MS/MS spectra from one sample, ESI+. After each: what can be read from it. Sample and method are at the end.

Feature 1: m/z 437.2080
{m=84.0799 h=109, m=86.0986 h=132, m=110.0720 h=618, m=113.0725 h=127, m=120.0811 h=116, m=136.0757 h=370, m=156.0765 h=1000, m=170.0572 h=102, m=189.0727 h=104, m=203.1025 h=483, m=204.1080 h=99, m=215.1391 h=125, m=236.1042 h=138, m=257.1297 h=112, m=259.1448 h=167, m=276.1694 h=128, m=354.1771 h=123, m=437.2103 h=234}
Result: Low-mass fragments fit 113.0725 C5H9N2O+, 86.0986 C5H12N+, 84.0799 C5H10N+. Retention time: 44 s.

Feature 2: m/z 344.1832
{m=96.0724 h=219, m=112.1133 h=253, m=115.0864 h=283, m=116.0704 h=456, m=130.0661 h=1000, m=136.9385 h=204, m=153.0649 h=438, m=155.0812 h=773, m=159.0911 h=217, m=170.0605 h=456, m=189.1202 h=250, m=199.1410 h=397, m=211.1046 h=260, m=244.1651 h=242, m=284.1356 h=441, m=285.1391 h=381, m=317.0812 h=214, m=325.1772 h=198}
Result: Low-mass fragments fit 130.0661 C9H8N+, 116.0704 C5H10NO2+, 115.0864 C5H11N2O+, 112.1133 C7H14N+. Possible markers: 130.0661 (indole methylene). Retention time: 66 s.

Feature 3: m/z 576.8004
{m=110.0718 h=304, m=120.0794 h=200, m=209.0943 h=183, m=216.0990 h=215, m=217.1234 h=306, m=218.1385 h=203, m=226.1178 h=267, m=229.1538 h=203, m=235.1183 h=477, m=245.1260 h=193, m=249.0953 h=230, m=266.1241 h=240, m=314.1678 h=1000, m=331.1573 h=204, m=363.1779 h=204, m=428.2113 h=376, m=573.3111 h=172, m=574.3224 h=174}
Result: No annotation. Retention time: 195 s.

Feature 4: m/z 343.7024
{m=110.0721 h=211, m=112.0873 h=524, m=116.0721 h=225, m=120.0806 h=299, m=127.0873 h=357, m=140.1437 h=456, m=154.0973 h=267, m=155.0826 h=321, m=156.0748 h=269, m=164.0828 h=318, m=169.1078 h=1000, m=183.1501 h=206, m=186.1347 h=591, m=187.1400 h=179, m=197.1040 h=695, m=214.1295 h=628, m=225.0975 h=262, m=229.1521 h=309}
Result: Low-mass fragments fit 140.1437 C9H18N+, 116.0721 C5H10NO2+. Retention time: 270 s.

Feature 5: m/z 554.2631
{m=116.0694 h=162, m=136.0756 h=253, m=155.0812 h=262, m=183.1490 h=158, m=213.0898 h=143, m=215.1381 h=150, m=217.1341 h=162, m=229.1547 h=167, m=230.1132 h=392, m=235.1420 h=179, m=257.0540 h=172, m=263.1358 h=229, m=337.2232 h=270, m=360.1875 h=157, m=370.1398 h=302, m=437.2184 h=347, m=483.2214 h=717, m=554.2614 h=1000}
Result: Low-mass fragments fit 116.0694 C5H10NO2+. Retention time: 300 s.

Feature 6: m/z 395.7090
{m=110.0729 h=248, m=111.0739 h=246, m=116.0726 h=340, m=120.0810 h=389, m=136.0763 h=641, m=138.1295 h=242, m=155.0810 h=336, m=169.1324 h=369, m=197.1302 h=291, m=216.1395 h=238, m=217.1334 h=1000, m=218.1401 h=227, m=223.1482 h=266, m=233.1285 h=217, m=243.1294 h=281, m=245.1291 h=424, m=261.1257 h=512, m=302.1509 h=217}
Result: Low-mass fragments fit 138.1295 C9H16N+, 116.0726 C5H10NO2+. Retention time: 301 s.

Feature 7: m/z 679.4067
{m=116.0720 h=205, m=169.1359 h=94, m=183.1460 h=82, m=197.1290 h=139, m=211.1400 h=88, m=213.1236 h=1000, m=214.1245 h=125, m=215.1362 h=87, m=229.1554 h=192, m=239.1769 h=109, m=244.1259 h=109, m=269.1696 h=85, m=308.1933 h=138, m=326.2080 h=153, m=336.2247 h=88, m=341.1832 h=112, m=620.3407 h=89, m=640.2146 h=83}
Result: Low-mass fragments fit 169.1359 C9H17N2O+, 116.0720 C5H10NO2+. Retention time: 302 s.

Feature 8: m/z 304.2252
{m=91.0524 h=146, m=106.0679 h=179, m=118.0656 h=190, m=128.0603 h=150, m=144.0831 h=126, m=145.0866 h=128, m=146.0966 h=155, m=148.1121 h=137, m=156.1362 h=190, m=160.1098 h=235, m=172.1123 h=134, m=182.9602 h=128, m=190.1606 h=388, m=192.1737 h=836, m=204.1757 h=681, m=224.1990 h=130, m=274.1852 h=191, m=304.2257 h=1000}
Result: Candidate ion formulas, none certain: C19H30NO2+ (48% of fragment height). Retention time: 363 s.

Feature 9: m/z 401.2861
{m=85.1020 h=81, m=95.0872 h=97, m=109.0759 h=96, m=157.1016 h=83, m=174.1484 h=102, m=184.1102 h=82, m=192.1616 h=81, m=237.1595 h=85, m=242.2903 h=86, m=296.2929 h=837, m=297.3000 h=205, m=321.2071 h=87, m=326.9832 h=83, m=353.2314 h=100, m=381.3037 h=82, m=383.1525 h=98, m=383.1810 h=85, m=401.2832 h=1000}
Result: Low-mass fragments fit 95.0872 C7H11+, 85.1020 C6H13+. Retention time: 449 s.

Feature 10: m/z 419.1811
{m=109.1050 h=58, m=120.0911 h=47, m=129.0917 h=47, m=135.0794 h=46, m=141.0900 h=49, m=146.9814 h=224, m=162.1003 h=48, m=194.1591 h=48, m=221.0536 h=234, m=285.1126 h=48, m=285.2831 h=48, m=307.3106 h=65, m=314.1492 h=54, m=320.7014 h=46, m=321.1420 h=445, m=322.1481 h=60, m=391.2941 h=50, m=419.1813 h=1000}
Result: Candidate ion formulas, none certain: C21H27N2O7+ (67% of fragment height). Retention time: 463 s.

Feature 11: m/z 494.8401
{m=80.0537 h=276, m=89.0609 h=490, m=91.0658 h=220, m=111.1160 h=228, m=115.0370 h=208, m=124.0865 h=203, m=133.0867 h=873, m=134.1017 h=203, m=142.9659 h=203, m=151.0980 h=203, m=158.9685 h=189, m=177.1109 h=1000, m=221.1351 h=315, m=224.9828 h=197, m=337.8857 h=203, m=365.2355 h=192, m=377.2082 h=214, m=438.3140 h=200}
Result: Low-mass fragments fit 111.1160 C8H15+, 89.0609 C4H9O2+. Possible markers: 89.0609 (polyethylene glycol unit). Retention time: 485 s.

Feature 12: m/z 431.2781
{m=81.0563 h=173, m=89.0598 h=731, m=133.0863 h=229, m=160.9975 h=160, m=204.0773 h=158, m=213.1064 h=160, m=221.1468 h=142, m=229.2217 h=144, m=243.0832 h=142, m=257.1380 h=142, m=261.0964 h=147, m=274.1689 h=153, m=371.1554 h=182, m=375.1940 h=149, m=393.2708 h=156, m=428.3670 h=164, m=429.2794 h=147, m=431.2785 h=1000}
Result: Low-mass fragments fit 89.0598 C4H9O2+. Possible markers: 89.0598 (polyethylene glycol unit). Retention time: 487 s.

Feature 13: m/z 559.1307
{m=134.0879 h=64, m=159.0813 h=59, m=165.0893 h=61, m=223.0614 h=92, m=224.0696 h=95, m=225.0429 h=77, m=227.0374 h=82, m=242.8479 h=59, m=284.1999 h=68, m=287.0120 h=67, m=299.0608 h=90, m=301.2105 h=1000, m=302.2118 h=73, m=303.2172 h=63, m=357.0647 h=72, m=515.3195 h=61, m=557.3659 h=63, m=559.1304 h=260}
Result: No confident match or formula. Retention time: 515 s.

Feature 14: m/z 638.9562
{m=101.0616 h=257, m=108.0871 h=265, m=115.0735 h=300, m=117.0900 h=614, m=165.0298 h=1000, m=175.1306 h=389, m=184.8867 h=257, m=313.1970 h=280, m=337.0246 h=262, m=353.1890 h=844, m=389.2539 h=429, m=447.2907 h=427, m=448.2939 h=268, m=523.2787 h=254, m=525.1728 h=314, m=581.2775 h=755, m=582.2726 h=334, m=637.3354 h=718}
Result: Low-mass fragments fit 101.0616 C5H9O2+. Retention time: 519 s.

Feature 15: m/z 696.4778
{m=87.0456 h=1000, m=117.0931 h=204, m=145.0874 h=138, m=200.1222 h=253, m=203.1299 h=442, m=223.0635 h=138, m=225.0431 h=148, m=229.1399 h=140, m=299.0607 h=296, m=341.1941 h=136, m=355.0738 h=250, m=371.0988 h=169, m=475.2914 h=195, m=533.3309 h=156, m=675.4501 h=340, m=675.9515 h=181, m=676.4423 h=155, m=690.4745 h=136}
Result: Low-mass fragments fit 117.0931 C6H13O2+, 87.0456 C4H7O2+. Retention time: 545 s.

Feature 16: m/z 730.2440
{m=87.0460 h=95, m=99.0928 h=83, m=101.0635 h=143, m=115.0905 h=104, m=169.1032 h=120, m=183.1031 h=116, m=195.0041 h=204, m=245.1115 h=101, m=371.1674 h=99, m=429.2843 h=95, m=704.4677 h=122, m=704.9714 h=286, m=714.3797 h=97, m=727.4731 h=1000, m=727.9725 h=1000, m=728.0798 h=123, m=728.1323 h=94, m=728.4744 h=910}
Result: Low-mass fragments fit 99.0928 C5H11N2+, 87.0460 C4H7O2+. Retention time: 550 s.

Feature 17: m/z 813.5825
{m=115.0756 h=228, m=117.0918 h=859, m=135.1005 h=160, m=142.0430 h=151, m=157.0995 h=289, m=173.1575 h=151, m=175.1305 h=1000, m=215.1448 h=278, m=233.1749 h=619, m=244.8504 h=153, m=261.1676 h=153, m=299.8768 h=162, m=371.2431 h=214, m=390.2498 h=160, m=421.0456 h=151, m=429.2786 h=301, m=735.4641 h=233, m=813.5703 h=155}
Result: Low-mass fragments fit 135.1005 C6H15O3+. Retention time: 562 s.

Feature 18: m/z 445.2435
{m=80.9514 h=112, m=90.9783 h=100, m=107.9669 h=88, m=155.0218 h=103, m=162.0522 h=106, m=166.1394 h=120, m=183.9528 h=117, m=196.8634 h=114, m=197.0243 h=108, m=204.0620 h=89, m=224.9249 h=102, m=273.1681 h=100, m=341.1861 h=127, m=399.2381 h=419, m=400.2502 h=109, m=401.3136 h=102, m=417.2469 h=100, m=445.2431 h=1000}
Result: Precursor loses CO to 417.2469, CH2O2 to 399.2381. Retention time: 593 s.

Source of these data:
Instrument: maxis
Preparation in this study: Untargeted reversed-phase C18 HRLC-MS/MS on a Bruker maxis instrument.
Medium: RPMI
Run type: medium control
Project: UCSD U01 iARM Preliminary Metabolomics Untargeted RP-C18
Keywords: UCSD U01
Repository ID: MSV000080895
